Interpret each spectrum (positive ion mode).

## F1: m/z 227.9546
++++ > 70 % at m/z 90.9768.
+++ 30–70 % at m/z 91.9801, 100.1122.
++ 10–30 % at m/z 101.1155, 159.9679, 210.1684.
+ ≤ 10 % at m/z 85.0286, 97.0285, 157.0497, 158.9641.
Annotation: Likely inorganic or metal-containing ion. Confidence 0.80. Retention time: 0.6 min.

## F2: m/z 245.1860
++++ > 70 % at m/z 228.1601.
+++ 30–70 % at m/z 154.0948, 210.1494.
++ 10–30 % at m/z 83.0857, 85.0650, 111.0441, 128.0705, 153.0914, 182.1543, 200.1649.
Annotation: Best ion formula, uncertain: C12H25N2O3+. Confidence 0.90. Retention time: 3.1 min.
Peaks:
- m/z 228.1601 C12H22NO3+
- m/z 210.1494 C12H20NO2+
- m/z 200.1649 C11H22NO2+
- m/z 182.1543 C11H20NO+
- m/z 153.0914 C9H13O2+
- m/z 128.0705 C6H10NO2+
- m/z 111.0441 C6H7O2+
- m/z 85.0650 C5H9O+
- m/z 83.0857 C6H11+

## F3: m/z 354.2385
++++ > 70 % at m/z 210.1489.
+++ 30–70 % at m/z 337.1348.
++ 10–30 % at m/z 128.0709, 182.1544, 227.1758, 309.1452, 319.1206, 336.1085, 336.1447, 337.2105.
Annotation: Ion C18H32N3O4+, likely [M+H]+ of C18H31N3O4; structure open. Retention time: 3.5 min.

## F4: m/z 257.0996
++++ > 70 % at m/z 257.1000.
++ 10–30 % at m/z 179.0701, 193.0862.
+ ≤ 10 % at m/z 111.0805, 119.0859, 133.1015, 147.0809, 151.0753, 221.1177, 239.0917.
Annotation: Ion C10H18NaO6+, likely [M+Na]+ of C10H18O6; structure open. Another ion of the same compound would help confirm this. Confidence 0.93. Retention time: 4.0 min.
Peaks:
- m/z 257.1000 C10H18NaO6+ (precursor)
- m/z 179.0701 C10H11O3+
- m/z 151.0753 C9H11O2+
- m/z 119.0859 C9H11+
- m/z 111.0805 C7H11O+

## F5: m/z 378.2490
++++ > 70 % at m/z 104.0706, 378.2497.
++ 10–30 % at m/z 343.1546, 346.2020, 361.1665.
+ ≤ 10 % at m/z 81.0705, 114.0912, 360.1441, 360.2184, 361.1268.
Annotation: Best ion formula, uncertain: C18H36NO7+. Another ion of the same compound would help confirm this. Confidence 0.68. Retention time: 5.4 min.
Peaks:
- m/z 378.2497 C18H36NO7+ (precursor)
- m/z 114.0912 C6H12NO+
- m/z 104.0706 C4H10NO2+
- m/z 81.0705 C6H9+

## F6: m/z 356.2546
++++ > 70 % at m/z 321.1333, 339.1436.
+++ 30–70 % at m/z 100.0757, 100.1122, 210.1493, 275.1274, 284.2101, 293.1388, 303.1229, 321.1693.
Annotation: By mass alone: 100.1122 C6H14N+, 100.0757 C5H10NO+. Retention time: 5.5 min.

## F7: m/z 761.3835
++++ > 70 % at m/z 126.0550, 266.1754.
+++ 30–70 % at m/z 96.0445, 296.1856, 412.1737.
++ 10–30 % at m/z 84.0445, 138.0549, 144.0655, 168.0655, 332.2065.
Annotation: By mass alone: 168.0655 C8H10NO3+, 144.0655 C6H10NO3+, 138.0549 C7H8NO2+, 126.0550 C6H8NO2+, 96.0445 C5H6NO+, 84.0445 C4H6NO+. Retention time: 8.6 min.

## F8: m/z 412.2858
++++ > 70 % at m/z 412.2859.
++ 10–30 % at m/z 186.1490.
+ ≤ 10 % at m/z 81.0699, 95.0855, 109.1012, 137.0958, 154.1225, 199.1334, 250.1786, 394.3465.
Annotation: Tentative formulas, best first: C26H38NO3+ (83% of fragment height). If C26H38NO3+: main product ions: 199.1334 C11H19O3+, 186.1490 C10H20NO2+, 154.1225 C9H16NO+, 137.0958 C9H13O+, 109.1012 C8H13+, 95.0855 C7H11+, 81.0699 C6H9+. Retention time: 10.5 min.

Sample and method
Source given for the study: environmental samples
Acquired on: Q Exactive
Material: reef water dissolved organic matter
Setting: coral reef
Study: Moorea2021 Diel PearlJam Recharge
Accession: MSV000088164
